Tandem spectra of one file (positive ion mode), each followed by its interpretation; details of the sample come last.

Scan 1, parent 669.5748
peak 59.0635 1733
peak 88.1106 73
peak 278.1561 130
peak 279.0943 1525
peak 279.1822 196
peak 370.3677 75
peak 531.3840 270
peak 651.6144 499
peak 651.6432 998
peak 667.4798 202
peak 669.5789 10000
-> Best ion formula, uncertain: C39H77N2O6+. Another ion of the same compound would help confirm this. Eluted at 8.3 min.

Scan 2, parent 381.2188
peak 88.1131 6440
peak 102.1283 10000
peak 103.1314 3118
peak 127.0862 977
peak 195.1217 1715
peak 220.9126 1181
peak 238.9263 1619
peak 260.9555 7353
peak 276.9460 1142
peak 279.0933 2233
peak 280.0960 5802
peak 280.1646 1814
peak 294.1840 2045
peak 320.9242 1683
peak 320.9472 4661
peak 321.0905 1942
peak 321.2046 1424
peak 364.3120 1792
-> Low-mass fragments fit 102.1283 C6H16N+, 88.1131 C5H14N+. Eluted at 14.5 min.

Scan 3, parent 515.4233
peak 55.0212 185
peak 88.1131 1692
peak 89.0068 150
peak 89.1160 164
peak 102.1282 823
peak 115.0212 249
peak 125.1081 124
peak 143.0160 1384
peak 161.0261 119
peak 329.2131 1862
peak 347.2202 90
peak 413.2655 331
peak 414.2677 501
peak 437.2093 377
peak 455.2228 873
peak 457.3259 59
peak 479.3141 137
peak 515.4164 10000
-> Tentative formulas, best first: C29H59N2O3S+, score 0.13. Low-mass fragments fit 125.1081 C7H13N2+, 102.1282 C6H16N+, 88.1131 C5H14N+. Eluted at 12.7 min.

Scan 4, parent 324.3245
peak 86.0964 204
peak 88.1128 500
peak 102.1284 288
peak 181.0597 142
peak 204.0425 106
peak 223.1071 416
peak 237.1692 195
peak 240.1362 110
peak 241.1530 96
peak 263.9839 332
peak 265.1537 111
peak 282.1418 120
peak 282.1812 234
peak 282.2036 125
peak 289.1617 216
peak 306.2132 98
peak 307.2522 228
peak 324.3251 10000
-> Low-mass fragments fit 102.1284 C6H16N+, 88.1128 C5H14N+, 86.0964 C5H12N+. Possible markers: 86.0964 (leucine or isoleucine immonium). Eluted at 15.2 min.

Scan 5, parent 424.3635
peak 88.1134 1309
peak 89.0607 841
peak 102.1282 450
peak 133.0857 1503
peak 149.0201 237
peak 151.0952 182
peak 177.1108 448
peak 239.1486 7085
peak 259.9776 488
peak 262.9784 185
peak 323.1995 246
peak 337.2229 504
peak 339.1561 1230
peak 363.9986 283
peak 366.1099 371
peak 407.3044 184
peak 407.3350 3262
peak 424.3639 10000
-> Low-mass fragments fit 102.1282 C6H16N+, 89.0607 C4H9O2+. Eluted at 16.9 min.

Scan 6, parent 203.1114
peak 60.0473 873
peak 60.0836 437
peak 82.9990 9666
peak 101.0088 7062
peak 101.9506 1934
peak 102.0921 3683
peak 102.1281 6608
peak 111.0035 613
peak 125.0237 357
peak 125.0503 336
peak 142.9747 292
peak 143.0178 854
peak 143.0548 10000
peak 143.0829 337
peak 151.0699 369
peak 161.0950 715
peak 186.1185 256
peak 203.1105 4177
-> Unassigned. Eluted at 15.8 min.

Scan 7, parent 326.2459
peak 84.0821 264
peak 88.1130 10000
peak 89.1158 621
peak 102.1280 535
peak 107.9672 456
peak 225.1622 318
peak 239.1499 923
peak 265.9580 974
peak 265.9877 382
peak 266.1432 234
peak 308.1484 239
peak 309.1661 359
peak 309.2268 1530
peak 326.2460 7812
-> Tentative formulas, best first: C15H37NO4P+, score 0.12; C22H32NO+, score 0.11. Low-mass fragments fit 102.1280 C6H16N+, 88.1130 C5H14N+. Eluted at 14.3 min.

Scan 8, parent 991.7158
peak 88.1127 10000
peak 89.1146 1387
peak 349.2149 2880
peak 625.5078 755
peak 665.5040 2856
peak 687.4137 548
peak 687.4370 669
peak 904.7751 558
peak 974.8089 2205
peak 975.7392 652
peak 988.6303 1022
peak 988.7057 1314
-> Best ion formula, uncertain: C63H100KO6+. Another ion of the same compound would help confirm this. Eluted at 10.1 min.

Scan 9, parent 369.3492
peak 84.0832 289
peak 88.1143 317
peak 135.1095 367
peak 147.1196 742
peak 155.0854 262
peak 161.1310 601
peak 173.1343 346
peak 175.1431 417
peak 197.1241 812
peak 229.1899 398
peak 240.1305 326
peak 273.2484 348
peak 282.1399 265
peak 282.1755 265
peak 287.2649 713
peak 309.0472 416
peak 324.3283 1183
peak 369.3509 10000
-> Best ion formula, uncertain: C27H45+. A better scan would help confirm this. Eluted at 8.0 min.

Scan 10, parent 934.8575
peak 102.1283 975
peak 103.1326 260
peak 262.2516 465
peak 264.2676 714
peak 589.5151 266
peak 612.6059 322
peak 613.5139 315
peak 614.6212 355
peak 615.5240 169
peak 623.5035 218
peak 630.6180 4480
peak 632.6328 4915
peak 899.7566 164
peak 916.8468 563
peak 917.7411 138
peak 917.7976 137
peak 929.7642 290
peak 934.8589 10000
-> Losses from the precursor: H2O to 916.8468. Low-mass fragments fit 102.1283 C6H16N+. Eluted at 10.3 min.

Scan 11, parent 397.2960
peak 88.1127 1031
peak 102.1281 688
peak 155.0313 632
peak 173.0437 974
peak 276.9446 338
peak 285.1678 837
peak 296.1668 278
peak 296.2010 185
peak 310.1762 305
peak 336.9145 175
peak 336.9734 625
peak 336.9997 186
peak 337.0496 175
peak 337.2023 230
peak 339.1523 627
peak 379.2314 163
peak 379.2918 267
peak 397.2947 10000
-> Low-mass fragments fit 102.1281 C6H16N+, 88.1127 C5H14N+. Eluted at 14.3 min.

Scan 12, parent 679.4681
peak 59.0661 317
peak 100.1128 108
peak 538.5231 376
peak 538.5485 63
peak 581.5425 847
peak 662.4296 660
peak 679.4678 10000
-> Composition C41H68KO5+; not identified further. Another ion of the same compound would help confirm this. Eluted at 7.2 min.

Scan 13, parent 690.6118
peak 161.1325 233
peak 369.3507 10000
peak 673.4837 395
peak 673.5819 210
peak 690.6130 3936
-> Best ion formula, uncertain: C47H80NO2+. Eluted at 13.5 min.
Assigned peaks: 369.3507 C27H45+; 690.6130 precursor

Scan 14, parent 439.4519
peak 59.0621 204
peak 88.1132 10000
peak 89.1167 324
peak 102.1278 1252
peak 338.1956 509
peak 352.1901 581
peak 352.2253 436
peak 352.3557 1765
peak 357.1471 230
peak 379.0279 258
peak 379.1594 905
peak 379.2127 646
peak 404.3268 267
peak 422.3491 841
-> Low-mass fragments fit 102.1278 C6H16N+, 88.1132 C5H14N+. Eluted at 16.5 min.

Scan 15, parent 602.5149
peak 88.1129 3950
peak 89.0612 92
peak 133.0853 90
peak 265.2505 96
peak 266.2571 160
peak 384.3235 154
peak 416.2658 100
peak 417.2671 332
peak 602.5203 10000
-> Tentative formulas, best first: C38H68NO4+, score 0.44. Low-mass fragments fit 88.1129 C5H14N+. Eluted at 9.8 min.

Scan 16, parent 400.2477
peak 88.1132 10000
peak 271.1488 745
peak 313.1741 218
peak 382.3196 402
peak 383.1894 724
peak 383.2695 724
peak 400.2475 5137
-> Tentative formulas, best first: C24H34NO4+, score 0.65. Assuming C24H34NO4+: assigned ions: 271.1488 C21H19+, 88.1132 C5H14N+. Eluted at 9.5 min.

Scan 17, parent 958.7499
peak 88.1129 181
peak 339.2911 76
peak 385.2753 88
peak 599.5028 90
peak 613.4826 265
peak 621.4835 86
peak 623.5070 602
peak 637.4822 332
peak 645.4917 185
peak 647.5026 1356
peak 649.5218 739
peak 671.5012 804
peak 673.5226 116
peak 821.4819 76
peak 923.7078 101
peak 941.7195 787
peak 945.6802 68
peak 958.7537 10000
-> Best ion formula, uncertain: C61H100NO7+. Another ion of the same compound would help confirm this. Eluted at 9.5 min.
Assigned peaks: 88.1129 C5H14N+; 339.2911 C21H39O3+; 385.2753 C25H37O3+; 599.5028 C39H67O4+; 613.4826 C39H65O5+; 637.4822 C41H65O5+; 645.4917 C43H65O4+; 647.5026 C43H67O4+; 649.5218 C43H69O4+; 671.5012 C45H67O4+; 673.5226 C45H69O4+; 923.7078 C61H95O6+; 941.7195 C61H97O7+; 958.7537 precursor

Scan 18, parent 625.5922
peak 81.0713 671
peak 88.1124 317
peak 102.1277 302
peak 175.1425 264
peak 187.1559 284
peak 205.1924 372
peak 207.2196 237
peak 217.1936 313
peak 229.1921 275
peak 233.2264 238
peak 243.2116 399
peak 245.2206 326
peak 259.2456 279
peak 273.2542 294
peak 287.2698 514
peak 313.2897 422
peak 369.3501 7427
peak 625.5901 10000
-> [M+H]+ of C43H76O2; probably Cholesteryl palmitate, CCCCCCCCCCCCCCCC(=O)OC1CCC2(C)C(=CCC3C2CCC2(C)C(C(C)CCCC(C)C)CCC32)C1 or a near isomer. Eluted at 11.0 min.
Ranked candidates for C43H76O2 [M+H]+: Cholesteryl palmitate, CCCCCCCCCCCCCCCC(=O)OC1CCC2(C)C(=CCC3C2CCC2(C)C(C(C)CCCC(C)C)CCC32)C1 0.38; CC(C)CCCCCCCC(=O)CCCCCOC1CCC2(C)C(=CCC3C2CCC2(C)C(C(C)CCCC(C)C)CCC32)C1 0.11; CCCCCCCCCCCCCCCC(=O)OC1CCC2(C)C(=CCC3C2CCC2(C)C(CCCCCCCC)CCC32)C1 0.07; other 0.44
Assigned peaks: 243.2116 C18H27+; 313.2897 C23H37+; 369.3501 C27H45+; 625.5901 precursor

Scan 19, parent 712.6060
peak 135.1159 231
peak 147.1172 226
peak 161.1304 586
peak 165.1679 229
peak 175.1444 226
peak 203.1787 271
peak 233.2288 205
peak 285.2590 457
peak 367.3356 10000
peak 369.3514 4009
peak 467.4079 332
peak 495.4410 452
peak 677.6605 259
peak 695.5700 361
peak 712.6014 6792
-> A weak lead: CE 22:7, C49H74O2, [M+NH4]+. Eluted at 10.3 min.
Assigned peaks: 285.2590 C21H33+; 367.3356 C27H43+; 369.3514 C27H45+; 712.6014 precursor

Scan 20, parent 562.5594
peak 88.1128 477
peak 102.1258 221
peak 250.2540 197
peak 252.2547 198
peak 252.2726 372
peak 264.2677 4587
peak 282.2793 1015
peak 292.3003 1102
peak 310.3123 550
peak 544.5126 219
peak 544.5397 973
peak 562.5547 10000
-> Likely the lipid Cer 37:1;O2 (C37H73NO3, [M+H-H2O]+). Eluted at 7.7 min.
Assigned peaks: 88.1128 C5H14N+; 250.2540 C17H32N+; 264.2677 C18H34N+; 282.2793 C18H36NO+; 292.3003 C20H38N+; 310.3123 C20H40NO+; 562.5547 precursor

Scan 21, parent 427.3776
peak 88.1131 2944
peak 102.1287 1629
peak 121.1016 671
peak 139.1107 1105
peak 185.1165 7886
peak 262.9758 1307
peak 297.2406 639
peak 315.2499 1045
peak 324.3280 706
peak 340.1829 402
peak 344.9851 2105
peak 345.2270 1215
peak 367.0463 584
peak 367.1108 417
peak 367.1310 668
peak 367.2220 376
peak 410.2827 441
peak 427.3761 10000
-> Low-mass fragments fit 121.1016 C9H13+, 102.1287 C6H16N+, 88.1131 C5H14N+. Eluted at 14.6 min.

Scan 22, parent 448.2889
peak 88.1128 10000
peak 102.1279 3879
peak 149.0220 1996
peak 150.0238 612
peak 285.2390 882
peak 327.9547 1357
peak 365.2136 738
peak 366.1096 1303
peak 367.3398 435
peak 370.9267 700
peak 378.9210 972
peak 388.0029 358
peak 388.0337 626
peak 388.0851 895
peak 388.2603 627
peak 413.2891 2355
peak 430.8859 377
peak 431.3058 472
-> Low-mass fragments fit 102.1279 C6H16N+, 88.1128 C5H14N+. Eluted at 11.9 min.

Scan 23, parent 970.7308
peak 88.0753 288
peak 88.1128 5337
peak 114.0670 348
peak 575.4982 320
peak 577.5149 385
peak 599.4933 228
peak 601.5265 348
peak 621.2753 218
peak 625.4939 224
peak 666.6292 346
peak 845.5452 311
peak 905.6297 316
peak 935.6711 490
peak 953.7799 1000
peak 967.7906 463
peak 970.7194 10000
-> Low-mass fragments fit 88.1128 C5H14N+, 88.0753 C4H10NO+. Eluted at 10.4 min.

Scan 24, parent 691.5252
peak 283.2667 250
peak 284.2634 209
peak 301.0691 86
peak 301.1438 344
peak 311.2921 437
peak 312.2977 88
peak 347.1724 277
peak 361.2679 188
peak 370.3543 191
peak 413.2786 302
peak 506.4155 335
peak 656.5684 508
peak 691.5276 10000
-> Composition C43H72NaO5+; not identified further. Another ion of the same compound would help confirm this. Eluted at 7.7 min.

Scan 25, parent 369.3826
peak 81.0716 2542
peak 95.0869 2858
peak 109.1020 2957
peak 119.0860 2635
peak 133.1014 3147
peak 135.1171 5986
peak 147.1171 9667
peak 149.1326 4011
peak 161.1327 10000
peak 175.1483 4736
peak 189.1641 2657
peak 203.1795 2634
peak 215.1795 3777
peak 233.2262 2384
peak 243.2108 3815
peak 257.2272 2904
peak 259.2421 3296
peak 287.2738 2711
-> Tentative formulas, best first: C23H49N2O+, score 0.14. Low-mass fragments fit 161.1327 C12H17+, 149.1326 C11H17+, 147.1171 C11H15+, 135.1171 C10H15+, 133.1014 C10H13+, 119.0860 C9H11+, 109.1020 C8H13+. Eluted at 10.6 min.

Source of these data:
Organism or sample type: Rattus norvegicus
Strain: low capacity runner (LCR)
Method: RP LC-QTOF
Sex: Male
Time: 4 week of age
Treatment: untrained control
Material: plasma
Project: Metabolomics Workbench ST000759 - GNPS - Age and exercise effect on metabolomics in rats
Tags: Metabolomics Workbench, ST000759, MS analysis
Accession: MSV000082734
